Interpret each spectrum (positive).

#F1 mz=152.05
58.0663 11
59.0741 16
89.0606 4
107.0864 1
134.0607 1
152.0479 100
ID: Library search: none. No formula scored well. Low-mass fragments fit 89.0606 C4H9O2+, 58.0663 C3H8N+. Commonly read as 89.0606 (polyethylene glycol unit), though other structures fit. Retention 10.6 min.

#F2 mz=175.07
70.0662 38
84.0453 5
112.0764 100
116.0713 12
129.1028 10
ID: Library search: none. No formula scored well. Retention 10.6 min.

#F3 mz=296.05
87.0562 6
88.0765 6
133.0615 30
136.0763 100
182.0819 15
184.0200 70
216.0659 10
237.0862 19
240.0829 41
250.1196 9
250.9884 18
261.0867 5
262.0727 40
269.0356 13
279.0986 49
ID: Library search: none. No formula scored well. Low-mass fragments fit 88.0765 C4H10NO+, 87.0562 C3H7N2O+. Retention 10.5 min.

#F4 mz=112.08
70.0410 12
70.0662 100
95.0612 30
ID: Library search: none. No formula scored well. Retention 10.7 min.

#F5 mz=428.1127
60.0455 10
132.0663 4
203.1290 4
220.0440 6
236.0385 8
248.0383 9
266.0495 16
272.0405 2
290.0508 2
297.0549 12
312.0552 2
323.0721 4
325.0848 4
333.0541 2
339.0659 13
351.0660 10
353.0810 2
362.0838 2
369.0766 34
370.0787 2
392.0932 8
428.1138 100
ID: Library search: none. No formula scored well. Low-mass fragments fit 132.0663 C5H10NO3+, 60.0455 C2H6NO+. Retention 10.5 min.

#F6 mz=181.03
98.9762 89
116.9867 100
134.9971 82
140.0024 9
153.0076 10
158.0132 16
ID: Probably not a sample metabolite as such: calcium adduct ion, CaC9H10Na+. (p = 0.95). Retention 10.7 min.

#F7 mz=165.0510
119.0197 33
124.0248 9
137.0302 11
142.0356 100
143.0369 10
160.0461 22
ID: Probably not a sample metabolite as such: magnesium adduct ion, MgC6H9N2O2+. (p = 0.94). Retention 10.7 min.

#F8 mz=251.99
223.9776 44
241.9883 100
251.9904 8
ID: Likely inorganic or metal-containing ion. (p = 0.80). Retention 10.5 min.

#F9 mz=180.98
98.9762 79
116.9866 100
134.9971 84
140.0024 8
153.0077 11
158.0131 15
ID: Probably not a sample metabolite as such: calcium adduct ion, CaC4H3N3O3+. (p = 0.65). Retention 10.6 min.

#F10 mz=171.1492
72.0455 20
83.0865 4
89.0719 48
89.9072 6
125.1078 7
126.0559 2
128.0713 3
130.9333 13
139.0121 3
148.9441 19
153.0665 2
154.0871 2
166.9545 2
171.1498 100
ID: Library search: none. No formula scored well. Low-mass fragments fit 125.1078 C7H13N2+, 89.0719 C3H9N2O+, 83.0865 C6H11+, 72.0455 C3H6NO+. Retention 10.6 min.

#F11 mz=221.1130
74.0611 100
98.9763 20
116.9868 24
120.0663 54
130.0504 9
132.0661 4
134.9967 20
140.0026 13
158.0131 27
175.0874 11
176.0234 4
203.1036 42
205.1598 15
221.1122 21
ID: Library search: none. No formula scored well. Low-mass fragments fit 130.0504 C5H8NO3+, 120.0663 C4H10NO3+, 74.0611 C3H8NO+. Retention 10.5 min.

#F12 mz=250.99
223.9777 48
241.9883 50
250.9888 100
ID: Likely inorganic or metal-containing ion. (p = 0.80). Retention 10.5 min.

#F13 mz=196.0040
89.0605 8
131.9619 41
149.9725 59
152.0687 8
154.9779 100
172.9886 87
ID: Likely inorganic or metal-containing ion. (p = 0.80). Retention 10.6 min.

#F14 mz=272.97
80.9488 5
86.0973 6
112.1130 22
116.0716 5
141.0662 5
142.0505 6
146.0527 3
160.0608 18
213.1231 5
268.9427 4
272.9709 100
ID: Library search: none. No formula scored well. Retention 10.6 min.

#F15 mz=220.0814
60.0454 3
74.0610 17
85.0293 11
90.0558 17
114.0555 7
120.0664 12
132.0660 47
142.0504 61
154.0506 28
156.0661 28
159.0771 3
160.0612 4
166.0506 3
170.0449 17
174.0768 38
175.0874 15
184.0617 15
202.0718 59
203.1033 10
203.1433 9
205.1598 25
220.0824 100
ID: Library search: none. No formula scored well. Low-mass fragments fit 159.0771 C6H11N2O3+, 154.0506 C7H8NO3+, 142.0504 C6H8NO3+, 132.0660 C5H10NO3+, 120.0664 C4H10NO3+, 114.0555 C5H8NO2+, 90.0558 C3H8NO2+, 85.0293 C4H5O2+, 74.0610 C3H8NO+, 60.0454 C2H6NO+. Retention 10.6 min.

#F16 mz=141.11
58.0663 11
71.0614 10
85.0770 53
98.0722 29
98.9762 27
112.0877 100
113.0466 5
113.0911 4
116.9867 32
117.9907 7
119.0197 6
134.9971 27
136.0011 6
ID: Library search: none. No formula scored well. Retention 10.6 min.

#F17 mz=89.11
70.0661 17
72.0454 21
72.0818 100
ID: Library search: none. No formula scored well. Low-mass fragments fit 72.0818 C4H10N+. Retention 10.7 min.

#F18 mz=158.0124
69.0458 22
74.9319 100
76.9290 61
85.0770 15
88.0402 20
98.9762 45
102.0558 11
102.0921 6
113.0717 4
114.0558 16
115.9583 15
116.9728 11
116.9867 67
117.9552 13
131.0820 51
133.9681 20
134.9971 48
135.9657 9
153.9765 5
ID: Likely inorganic or metal-containing ion. (p = 0.80). Retention 10.5 min.

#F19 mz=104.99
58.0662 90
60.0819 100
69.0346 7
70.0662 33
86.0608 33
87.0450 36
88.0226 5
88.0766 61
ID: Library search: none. No formula scored well. Retention 10.6 min.

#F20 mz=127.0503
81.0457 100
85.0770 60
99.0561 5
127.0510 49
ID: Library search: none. No formula scored well. Low-mass fragments fit 81.0457 C4H5N2+. Retention 10.7 min.

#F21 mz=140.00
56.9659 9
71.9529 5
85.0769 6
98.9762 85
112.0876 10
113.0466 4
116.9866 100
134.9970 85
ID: Likely inorganic or metal-containing ion. (p = 0.80). Retention 10.7 min.

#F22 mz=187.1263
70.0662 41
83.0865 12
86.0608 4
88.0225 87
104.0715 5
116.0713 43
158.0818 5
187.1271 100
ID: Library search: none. No formula scored well. Low-mass fragments fit 83.0865 C6H11+, 70.0662 C4H8N+. Commonly read as 70.0662 (proline immonium), though other structures fit. Retention 10.5 min.

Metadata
Organism or sample type: Avena barbata
MS platform: Q Exactive
Preparation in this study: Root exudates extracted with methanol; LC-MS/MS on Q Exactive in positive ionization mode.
This injection: method: positive mode, MS/MS, Q Exactive; material: root exudate; time: 6 weeks; extract: methanol; setting: hydroponic culture
Dataset: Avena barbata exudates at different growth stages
Keywords: Plant exudates, LCMS, Avena
MassIVE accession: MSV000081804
